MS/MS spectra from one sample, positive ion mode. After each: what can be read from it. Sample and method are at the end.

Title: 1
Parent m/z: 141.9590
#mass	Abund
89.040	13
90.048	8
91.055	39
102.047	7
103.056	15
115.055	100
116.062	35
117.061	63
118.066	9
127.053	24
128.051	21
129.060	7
Not annotated. Observed at 2.9 min.

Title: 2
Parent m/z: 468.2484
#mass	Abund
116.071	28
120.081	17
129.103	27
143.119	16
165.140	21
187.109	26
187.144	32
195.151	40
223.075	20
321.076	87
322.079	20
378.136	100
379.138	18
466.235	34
By mass alone: 165.140 C10H17N2+, 116.071 C5H10NO2+. Observed at 3.4 min.

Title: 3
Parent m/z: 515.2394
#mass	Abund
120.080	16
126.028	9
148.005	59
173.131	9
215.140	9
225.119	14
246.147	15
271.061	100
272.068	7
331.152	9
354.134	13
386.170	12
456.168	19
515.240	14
Mass differences fit C3H9N to 456.168. Ranked ion formulas (unconfirmed): C27H35N2O8+, score 0.09. Observed at 4.1 min.

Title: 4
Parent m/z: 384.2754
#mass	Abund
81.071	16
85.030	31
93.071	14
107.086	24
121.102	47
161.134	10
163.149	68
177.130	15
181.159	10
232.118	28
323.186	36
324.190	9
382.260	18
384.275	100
Ion formula probably C21H38NO5+. Observed at 5.3 min.
Fragment ions: m/z 81.071 C6H9+ | m/z 93.071 C7H9+ | m/z 107.086 C8H11+ | m/z 121.102 C9H13+ | m/z 161.134 C12H17+ | m/z 163.149 C12H19+ | m/z 181.159 C12H21O+ | m/z 232.118 C10H18NO5+ (loss of C11H20) | m/z 384.275 precursor

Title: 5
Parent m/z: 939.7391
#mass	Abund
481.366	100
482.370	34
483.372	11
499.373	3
Ion formula probably C60H100NaO6+. Another ion of the same compound would help confirm this. Observed at 7.6 min.
Fragment ions: m/z 481.366 C30H50NaO3+

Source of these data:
Organism: Acinonyx jubatus
MS platform: maXis
Study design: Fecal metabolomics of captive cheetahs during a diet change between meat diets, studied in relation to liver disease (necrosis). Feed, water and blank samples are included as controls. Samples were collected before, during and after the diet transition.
Material: feces
Treatment: original diet (Special Beef)
Health: healthy
Method: C18 positive ESI maXis
Study: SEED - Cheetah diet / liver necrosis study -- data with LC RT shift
